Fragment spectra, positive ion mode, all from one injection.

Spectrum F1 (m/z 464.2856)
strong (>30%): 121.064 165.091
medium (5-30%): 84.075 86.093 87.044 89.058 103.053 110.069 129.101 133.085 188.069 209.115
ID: [M+NH4]+ of C22H38O9; best candidate, uncertain: OCCOCCOCCOCCOCCOCCOCCOCCOc1ccccc1. Class: Phenol ethers. (p = 0.63). Retention 4.3 min.
Peak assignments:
  87.044 C4H7O2+
  89.058 C4H9O2+
  103.053 C8H7+
  121.064 C8H9O+
  133.085 C6H13O3+
  165.091 C10H13O2+
Ranked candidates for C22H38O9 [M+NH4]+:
  OCCOCCOCCOCCOCCOCCOCCOCCOc1ccccc1: 0.63
  not listed: 0.37

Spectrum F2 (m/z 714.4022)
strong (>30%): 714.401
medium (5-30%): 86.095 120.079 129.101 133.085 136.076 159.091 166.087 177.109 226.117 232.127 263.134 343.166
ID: Small ions: 159.091 C10H11N2+, 136.076 C8H10NO+, 120.079 C8H10N+, 86.095 C5H12N+. Commonly read as 159.091 (tryptophan immonium), 136.076 (tyrosine immonium), 120.079 (phenylalanine immonium), though other structures fit. Retention 4.3 min.

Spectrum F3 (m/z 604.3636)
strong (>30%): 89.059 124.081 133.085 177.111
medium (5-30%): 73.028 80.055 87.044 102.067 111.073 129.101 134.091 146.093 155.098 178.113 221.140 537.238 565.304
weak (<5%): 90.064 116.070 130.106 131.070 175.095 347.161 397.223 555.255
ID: Small ions: 89.059 C4H9O2+, 87.044 C4H7O2+, 73.028 C3H5O2+. Commonly read as 89.059 (polyethylene glycol unit), though other structures fit. Retention 4.1 min.

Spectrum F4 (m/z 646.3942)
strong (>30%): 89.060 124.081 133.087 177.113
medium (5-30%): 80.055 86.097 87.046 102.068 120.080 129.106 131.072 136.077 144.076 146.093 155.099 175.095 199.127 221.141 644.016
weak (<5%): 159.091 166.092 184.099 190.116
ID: Small ions: 144.076 C5H10N3O2+, 120.080 C8H10N+. Retention 4.2 min.

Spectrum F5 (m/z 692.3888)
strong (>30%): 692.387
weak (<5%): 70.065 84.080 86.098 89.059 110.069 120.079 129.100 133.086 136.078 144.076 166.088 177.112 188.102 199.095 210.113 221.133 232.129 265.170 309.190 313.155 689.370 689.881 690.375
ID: Small ions: 133.086 C6H13O3+, 89.059 C4H9O2+, 84.080 C5H10N+, 70.065 C4H8N+. Commonly read as 133.086 (polyethylene glycol unit), 89.059 (polyethylene glycol unit), 84.080 (lysine or pipecolate immonium), though other structures fit. Retention 4.2 min.

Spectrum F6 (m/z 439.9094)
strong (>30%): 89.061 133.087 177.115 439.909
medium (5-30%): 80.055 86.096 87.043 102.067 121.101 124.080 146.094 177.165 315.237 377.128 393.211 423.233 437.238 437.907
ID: Small ions: 121.101 C9H13+, 87.043 C4H7O2+, 86.096 C5H12N+. Commonly read as 86.096 (leucine or isoleucine immonium), though other structures fit. Retention 4.2 min.

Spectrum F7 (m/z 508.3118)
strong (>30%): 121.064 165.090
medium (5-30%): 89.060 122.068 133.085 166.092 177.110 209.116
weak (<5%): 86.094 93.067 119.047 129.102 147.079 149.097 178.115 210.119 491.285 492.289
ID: [M+NH4]+ of C24H42O10, probably OCCOCCOCCOCCOCCOCCOCCOCCOCCOc1ccccc1. Class: Phenol ethers. (p = 0.75). Retention 4.4 min.
Peak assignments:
  89.060 C4H9O2+
  121.064 C8H9O+
  133.085 C6H13O3+
  165.090 C10H13O2+
  209.116 C12H17O3+
  491.285 C24H43O10+
Ranked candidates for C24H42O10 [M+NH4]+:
  OCCOCCOCCOCCOCCOCCOCCOCCOCCOc1ccccc1: 0.75
  not listed: 0.25

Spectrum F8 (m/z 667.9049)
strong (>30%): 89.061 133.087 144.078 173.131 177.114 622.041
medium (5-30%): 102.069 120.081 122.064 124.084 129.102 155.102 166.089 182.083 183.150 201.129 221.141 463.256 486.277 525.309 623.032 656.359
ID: Small ions: 129.102 C6H13N2O+, 120.081 C8H10N+. Commonly read as 120.081 (phenylalanine immonium), though other structures fit. Retention 4.2 min.

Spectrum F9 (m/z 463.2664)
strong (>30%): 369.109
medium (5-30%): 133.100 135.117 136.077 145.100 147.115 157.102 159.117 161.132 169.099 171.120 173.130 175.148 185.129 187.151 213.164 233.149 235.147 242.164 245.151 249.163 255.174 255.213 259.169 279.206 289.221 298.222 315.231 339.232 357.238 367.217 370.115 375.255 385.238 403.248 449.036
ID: Tentative composition C24H40NaO7+. Retention 4.4 min.

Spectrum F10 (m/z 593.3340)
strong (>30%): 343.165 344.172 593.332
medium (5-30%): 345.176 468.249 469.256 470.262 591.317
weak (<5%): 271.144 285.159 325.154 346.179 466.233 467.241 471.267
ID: C33H45N4O6+; most likely C33H44N4O6 as [M+H]+. No structure assigned. Class: Tetrapyrroles and derivatives. (p = 0.73). Retention 4.1 min.
Peak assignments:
  343.165 C19H23N2O4+
  344.172 C19H24N2O4+•
  468.249 C26H34N3O5+
  469.256 C28H37O6+
  470.262 C26H36N3O5+
  593.332 C33H45N4O6+ (precursor)
Ranked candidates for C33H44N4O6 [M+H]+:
  CCC1=C(C)C(Cc2[nH]c(C=C3N=C(CC4NC(=O)C(C)C4CC)C(C)=C3CCC(=O)O)c(CCC(=O)O)c2C)NC1=O (in silico): 0.16
  not listed: 0.84

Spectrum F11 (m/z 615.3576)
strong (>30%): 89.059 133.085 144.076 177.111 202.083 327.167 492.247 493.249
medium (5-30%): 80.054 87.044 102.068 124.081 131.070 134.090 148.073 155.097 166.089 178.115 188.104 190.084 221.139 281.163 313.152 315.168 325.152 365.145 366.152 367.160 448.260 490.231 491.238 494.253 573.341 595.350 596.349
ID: Neutral losses: HF to 595.350. Small ions: 131.070 C6H11O3+, 89.059 C4H9O2+, 87.044 C4H7O2+. Commonly read as 89.059 (polyethylene glycol unit), though other structures fit. Retention 4.1 min.

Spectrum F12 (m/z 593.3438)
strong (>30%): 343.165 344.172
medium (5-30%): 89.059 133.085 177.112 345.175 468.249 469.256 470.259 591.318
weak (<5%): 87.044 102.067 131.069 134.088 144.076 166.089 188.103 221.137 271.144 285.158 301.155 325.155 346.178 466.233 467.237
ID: Small ions: 89.059 C4H9O2+. Candidate ion formulas, none certain: C31H49N2O9+ (score 0.11, explains 90%). Retention 4.1 min.

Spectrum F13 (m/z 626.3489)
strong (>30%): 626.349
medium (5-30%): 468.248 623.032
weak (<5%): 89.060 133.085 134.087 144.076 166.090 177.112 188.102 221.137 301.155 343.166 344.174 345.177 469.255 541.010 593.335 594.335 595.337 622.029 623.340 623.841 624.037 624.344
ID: Small ions: 144.076 C5H10N3O2+, 89.060 C4H9O2+. Commonly read as 89.060 (polyethylene glycol unit), though other structures fit. Retention 4.1 min.

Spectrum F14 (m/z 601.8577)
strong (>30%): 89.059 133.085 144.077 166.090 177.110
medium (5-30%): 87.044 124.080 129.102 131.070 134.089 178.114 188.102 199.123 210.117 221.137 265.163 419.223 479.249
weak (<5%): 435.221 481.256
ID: Small ions: 131.070 C6H11O3+, 129.102 C6H13N2O+, 89.059 C4H9O2+, 87.044 C4H7O2+. Commonly read as 89.059 (polyethylene glycol unit), though other structures fit. Retention 4.1 min.

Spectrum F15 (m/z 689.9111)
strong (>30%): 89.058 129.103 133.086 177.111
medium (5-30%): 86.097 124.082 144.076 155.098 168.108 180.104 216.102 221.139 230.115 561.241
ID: Small ions: 133.086 C6H13O3+, 86.097 C5H12N+. Commonly read as 133.086 (polyethylene glycol unit), 86.097 (leucine or isoleucine immonium), though other structures fit. Retention 4.2 min.

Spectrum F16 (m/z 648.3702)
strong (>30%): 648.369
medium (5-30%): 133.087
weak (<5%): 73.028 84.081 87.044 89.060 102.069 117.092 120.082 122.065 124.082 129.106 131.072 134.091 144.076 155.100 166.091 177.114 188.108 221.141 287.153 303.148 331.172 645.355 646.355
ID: Small ions: 144.076 C5H10N3O2+, 89.060 C4H9O2+, 87.044 C4H7O2+, 84.081 C5H10N+, 73.028 C3H5O2+. Commonly read as 89.060 (polyethylene glycol unit), though other structures fit. Retention 4.2 min.

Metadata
Organism or sample type: Homo sapiens
Mass spectrometer: maXis
Preparation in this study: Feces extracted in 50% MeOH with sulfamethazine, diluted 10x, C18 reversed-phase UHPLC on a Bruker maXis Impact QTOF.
Treatment: no buffer
Extract: 50% methanol
Clinical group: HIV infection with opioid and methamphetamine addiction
Material: feces
Method: C18 RP-UHPLC, Bruker maXis Impact
Project: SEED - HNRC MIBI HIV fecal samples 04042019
Tags: CMI, SEED, HIV, fecal, Human
Repository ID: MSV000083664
